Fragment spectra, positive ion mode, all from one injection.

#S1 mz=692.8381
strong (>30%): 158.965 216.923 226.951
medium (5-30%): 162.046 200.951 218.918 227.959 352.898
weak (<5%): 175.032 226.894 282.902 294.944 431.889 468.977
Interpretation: Likely inorganic or metal-containing ion. Estimated probability 0.80. Elutes at 10.0 min.

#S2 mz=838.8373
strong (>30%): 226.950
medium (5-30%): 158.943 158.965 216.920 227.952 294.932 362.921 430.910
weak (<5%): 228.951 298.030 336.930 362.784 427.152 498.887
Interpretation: Reads as salt cluster ion (C12H8O20F6Na11+). Estimated probability 0.89. Elutes at 10.1 min.

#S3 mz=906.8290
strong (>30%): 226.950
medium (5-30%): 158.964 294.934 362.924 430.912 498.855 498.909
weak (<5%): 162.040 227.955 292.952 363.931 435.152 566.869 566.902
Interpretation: Reads as salt cluster ion (C13H13O26Na14+). Estimated probability 0.90. Elutes at 10.3 min.

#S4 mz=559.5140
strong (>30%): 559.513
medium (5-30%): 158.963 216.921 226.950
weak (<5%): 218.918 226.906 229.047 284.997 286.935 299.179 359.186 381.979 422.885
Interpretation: Likely inorganic or metal-containing ion. Estimated probability 0.80. Elutes at 9.8 min.

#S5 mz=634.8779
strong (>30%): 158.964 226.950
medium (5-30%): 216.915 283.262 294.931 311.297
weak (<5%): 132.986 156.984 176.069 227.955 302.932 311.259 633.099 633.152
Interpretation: Likely inorganic or metal-containing ion. Estimated probability 0.80. Elutes at 9.9 min.

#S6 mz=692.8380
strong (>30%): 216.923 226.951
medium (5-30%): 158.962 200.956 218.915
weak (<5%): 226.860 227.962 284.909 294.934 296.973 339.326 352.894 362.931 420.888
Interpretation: Likely inorganic or metal-containing ion. Estimated probability 0.80. Elutes at 9.9 min.

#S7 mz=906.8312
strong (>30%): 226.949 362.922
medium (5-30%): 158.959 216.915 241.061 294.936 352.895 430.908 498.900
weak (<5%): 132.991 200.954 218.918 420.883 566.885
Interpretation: Reads as salt cluster ion (C13H13O26Na14+). This scan alone may not settle the call. Estimated probability 0.88. Elutes at 10.2 min.

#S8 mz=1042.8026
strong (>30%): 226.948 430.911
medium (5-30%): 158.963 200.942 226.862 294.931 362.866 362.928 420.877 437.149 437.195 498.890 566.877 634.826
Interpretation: Ion formula probably C64H109NNaO8+. This ion alone may not settle the call. Much of the strong signal is not assigned to this ion. Elutes at 10.4 min.

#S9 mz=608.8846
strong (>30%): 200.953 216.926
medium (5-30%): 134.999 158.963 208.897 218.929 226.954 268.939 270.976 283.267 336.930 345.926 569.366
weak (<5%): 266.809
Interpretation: Likely inorganic or metal-containing ion. Estimated probability 0.80. Elutes at 9.8 min.

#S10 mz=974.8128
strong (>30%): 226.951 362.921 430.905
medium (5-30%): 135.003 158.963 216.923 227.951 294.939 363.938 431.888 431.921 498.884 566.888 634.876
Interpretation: Ion formula probably C63H108NO6+. This scan alone may not settle the call. Much of the strong signal is not assigned to this ion. Elutes at 10.2 min.

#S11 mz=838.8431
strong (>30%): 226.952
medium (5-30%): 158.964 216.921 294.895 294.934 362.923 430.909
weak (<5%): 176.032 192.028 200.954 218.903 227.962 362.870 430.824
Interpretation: Reads as salt cluster ion (C12H8O20F6Na11+). Estimated probability 0.89. Elutes at 10.0 min.

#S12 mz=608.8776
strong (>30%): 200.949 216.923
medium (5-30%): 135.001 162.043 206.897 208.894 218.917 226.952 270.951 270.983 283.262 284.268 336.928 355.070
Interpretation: Likely inorganic or metal-containing ion. This scan alone may not settle the call. Estimated probability 0.78. Elutes at 9.8 min.

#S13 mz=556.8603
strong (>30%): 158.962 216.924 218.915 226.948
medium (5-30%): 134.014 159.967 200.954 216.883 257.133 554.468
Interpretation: Likely inorganic or metal-containing ion. Estimated probability 0.80. Elutes at 10.2 min.

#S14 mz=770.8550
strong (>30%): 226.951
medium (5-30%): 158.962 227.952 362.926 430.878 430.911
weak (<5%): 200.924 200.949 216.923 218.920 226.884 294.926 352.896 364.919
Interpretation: Reads as salt cluster ion (C11H7O18F6Na10+). Estimated probability 0.90. Elutes at 10.1 min.

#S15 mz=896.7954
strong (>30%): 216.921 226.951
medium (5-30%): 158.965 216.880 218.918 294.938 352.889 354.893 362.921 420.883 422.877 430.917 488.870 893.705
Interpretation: Reads as salt cluster ion (C12H12O24ClNa14+). This scan alone may not settle the call. Estimated probability 0.84. Elutes at 10.4 min.

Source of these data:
Mass spectrometer: maXis
Run details: method: positive mode LC-MS/MS, maXis; run type: blank
Project: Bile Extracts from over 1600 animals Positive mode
Keywords: Bile Acids, Animals, Bile Salts
